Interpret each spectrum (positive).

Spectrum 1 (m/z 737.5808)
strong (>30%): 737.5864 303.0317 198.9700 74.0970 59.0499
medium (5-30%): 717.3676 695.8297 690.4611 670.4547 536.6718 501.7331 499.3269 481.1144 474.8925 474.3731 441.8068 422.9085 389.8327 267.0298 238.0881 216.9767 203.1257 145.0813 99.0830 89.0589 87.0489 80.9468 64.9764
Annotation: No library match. No confident formula. Small ions: 89.0589 C4H9O2+, 74.0970 C4H12N+, 59.0499 C3H7O+. Often a marker: 89.0589 (polyethylene glycol unit); isomers are possible. Observed at 4.0 min.

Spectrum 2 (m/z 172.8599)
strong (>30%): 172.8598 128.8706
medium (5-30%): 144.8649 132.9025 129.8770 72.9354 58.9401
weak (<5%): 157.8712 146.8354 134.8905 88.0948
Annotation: Likely inorganic or metal-containing ion. Confidence 0.80. Observed at 4.1 min.

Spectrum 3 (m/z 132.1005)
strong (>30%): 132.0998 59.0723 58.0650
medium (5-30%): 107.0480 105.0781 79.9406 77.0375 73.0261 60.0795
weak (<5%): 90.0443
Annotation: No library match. Ranked ion formulas (unconfirmed): C6H14NO2+ (54% of fragment height). Precursor loses C3H9N to 73.0261. Small ions: 60.0795 C3H10N+, 58.0650 C3H8N+. Observed at 4.2 min.

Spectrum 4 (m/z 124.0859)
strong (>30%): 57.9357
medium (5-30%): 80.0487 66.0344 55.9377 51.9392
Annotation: Tentative composition C6H10N3+. A better scan would help confirm this. Much of the strong signal is not assigned to this ion. Observed at 4.1 min.

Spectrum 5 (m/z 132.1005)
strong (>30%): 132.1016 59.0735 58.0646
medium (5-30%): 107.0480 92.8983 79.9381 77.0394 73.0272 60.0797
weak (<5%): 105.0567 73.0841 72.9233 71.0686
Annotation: Ion formula C6H14NO2+; adduct and structure open. A better scan would help confirm this. Confidence 0.97. Observed at 4.1 min.
Possible structures (probability): (2-hydroxy-3-oxopropyl)-trimethylazanium, C[N+](C)(C)CC(O)C=O as [M]+, p=16%; Beta-alanine betaine, C[N+](C)(C)CCC(=O)[O-] as [M+H]+, p=7%; something else, p=77%

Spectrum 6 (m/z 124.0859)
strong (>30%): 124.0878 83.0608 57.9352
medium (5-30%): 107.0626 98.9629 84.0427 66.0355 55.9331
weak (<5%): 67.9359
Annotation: Tentative composition C6H10N3+. A better scan would help confirm this. Much of the strong signal is not assigned to this ion. Observed at 4.1 min.

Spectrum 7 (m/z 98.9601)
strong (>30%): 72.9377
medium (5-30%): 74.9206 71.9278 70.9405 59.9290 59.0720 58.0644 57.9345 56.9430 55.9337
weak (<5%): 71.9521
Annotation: Likely inorganic or metal-containing ion. Confidence 0.80. Observed at 4.1 min.

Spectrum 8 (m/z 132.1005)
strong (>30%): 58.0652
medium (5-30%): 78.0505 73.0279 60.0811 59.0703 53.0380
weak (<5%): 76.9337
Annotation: Main product ions: 73.0279 C3H5O2+, 60.0811 C3H10N+, 58.0652 C3H8N+, 53.0380 C4H5+. C6H14NO2+; most likely C6H13NO2 as [M+H]+. No structure assigned. Confidence 0.88. Observed at 4.0 min.
Possible structures for C6H13NO2 [M+H]+ (probability): Alanine betaine, CC(C(=O)[O-])[N+](C)(C)C, p=11%; something else, p=89%

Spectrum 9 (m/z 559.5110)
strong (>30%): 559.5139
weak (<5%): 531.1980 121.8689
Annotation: Ion formula C34H68N2NaO2+; adduct and structure open. Another ion of the same compound would help confirm this. Observed at 3.9 min.

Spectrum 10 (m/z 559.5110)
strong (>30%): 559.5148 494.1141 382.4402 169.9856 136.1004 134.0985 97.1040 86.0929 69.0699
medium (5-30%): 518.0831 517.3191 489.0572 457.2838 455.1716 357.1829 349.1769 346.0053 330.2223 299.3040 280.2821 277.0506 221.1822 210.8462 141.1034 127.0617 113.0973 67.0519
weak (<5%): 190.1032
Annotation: Tentative composition C34H68N2NaO2+. Another ion of the same compound would help confirm this. Observed at 4.0 min.

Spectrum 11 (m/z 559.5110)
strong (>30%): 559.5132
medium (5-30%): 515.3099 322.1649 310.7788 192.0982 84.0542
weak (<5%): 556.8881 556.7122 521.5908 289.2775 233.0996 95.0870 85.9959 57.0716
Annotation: Ion formula C34H68N2NaO2+; adduct and structure open. Another ion of the same compound would help confirm this. Observed at 3.9 min.

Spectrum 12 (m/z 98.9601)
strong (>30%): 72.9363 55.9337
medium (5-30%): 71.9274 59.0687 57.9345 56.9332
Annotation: Likely inorganic or metal-containing ion. Confidence 0.80. Observed at 4.1 min.

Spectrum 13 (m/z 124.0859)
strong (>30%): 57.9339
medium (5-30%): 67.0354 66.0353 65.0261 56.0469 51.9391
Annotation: Ion formula C6H10N3+; adduct and structure open. A better scan would help confirm this. Much of the strong signal is not assigned to this ion. Observed at 4.0 min.

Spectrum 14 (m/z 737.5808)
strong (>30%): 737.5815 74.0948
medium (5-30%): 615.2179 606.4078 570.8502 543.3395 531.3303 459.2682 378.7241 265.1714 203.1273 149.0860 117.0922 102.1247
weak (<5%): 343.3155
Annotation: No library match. No confident formula. Small ions: 117.0922 C6H13O2+, 74.0948 C4H12N+. Observed at 4.0 min.

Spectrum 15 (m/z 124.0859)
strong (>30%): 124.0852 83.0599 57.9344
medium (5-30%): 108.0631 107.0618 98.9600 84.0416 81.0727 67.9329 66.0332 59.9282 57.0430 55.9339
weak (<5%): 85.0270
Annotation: Fragments: 83.0599 C4H7N2+, 66.0332 C4H4N+. Tentative composition C6H10N3+. Observed at 4.0 min.

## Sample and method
Sample origin: Antarctic bacteria
Mass spectrometer: Agilent QTOF
This injection: treatment: untreated control; medium: GYA
Data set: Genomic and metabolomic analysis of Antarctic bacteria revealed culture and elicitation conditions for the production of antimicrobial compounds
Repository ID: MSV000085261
